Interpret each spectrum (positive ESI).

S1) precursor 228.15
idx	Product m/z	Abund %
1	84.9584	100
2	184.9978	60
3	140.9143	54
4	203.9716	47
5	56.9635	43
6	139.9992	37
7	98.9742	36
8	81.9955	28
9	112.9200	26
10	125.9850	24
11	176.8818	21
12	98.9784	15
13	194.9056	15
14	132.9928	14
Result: Likely inorganic or metal-containing ion. (p = 0.80). RT 158 s.

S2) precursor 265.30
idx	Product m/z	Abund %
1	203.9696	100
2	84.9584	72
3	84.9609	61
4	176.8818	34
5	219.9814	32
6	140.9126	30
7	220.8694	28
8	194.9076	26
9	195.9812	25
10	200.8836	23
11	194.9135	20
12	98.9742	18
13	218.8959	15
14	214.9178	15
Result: Likely inorganic or metal-containing ion. This scan alone may not settle the call. (p = 0.78). RT 158 s.

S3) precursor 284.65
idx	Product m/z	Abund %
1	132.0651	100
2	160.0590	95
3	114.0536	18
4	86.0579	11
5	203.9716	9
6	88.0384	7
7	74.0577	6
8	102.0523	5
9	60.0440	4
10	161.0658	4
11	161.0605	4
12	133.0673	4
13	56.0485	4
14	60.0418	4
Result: Likely inorganic or metal-containing ion. This scan alone may not settle the call. (p = 0.78). RT 158 s.

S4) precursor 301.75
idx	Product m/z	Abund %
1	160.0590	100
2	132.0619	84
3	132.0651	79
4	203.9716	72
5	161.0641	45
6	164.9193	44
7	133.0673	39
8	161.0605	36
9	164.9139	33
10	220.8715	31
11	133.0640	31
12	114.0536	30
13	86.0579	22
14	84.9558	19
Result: Likely inorganic or metal-containing ion. This scan alone may not settle the call. (p = 0.78). RT 158 s.

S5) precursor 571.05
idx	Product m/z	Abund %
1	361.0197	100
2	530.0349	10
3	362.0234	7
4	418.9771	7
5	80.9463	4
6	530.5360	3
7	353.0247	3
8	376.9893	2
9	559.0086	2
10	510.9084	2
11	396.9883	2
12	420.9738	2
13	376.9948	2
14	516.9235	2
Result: Likely inorganic or metal-containing ion. This scan alone may not settle the call. (p = 0.78). RT 158 s.

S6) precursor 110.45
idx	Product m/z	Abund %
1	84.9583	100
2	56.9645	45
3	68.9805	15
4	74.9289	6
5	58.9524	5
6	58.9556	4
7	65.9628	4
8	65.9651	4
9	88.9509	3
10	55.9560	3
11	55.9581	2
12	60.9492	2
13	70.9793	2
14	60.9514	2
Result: Likely inorganic or metal-containing ion. (p = 0.80). RT 158 s.

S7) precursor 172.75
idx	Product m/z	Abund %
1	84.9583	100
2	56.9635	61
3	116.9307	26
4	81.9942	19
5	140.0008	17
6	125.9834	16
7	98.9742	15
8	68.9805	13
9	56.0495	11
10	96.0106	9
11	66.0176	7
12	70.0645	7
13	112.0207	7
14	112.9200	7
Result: Likely inorganic or metal-containing ion. (p = 0.80). RT 158 s.

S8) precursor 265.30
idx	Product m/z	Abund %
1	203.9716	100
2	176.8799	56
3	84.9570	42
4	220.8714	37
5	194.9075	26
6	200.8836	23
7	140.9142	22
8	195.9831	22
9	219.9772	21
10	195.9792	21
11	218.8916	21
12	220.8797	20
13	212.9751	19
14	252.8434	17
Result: Likely inorganic or metal-containing ion. This scan alone may not settle the call. (p = 0.78). RT 158 s.

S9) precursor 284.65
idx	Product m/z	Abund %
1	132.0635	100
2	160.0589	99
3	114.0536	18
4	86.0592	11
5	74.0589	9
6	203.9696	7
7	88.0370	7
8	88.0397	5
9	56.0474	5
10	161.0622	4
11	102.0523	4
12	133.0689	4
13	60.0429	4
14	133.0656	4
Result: Likely inorganic or metal-containing ion. This scan alone may not settle the call. (p = 0.78). RT 158 s.

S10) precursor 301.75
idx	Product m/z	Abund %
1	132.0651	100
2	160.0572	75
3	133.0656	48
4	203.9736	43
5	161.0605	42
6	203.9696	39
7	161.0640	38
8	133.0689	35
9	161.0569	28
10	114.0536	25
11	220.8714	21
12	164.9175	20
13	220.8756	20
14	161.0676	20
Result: Likely inorganic or metal-containing ion. This scan alone may not settle the call. (p = 0.78). RT 158 s.

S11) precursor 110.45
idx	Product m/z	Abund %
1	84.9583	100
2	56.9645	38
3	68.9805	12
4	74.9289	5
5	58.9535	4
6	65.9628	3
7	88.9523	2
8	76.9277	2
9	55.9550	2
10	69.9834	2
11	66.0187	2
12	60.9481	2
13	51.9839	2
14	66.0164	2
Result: Likely inorganic or metal-containing ion. (p = 0.80). RT 159 s.

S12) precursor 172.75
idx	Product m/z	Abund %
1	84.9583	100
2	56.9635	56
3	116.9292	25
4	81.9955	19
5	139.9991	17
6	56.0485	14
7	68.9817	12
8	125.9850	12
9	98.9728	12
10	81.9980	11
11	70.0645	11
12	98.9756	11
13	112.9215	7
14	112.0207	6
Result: Likely inorganic or metal-containing ion. (p = 0.80). RT 159 s.

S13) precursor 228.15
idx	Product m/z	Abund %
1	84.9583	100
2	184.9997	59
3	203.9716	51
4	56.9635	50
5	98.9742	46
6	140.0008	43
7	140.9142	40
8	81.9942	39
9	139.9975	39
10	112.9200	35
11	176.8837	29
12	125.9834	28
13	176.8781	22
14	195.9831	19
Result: Likely inorganic or metal-containing ion. This scan alone may not settle the call. (p = 0.78). RT 159 s.

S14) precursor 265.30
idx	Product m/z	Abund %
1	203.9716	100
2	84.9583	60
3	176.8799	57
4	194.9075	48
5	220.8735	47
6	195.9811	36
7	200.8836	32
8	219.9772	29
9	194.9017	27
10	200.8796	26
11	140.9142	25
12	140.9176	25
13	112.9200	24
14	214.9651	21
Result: Likely inorganic or metal-containing ion. This scan alone may not settle the call. (p = 0.78). RT 159 s.

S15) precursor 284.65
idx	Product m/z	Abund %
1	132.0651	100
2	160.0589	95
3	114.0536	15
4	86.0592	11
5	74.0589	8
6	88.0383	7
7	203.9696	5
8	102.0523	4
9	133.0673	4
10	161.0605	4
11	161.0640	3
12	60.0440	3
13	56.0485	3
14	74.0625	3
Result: Likely inorganic or metal-containing ion. This scan alone may not settle the call. (p = 0.78). RT 159 s.

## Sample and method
Study organism: Water
Preparation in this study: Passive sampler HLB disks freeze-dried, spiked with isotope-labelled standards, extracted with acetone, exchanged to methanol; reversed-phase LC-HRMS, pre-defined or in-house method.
Method: in-house method, reversed-phase LC-HRMS
Material: river water passive sampler extract
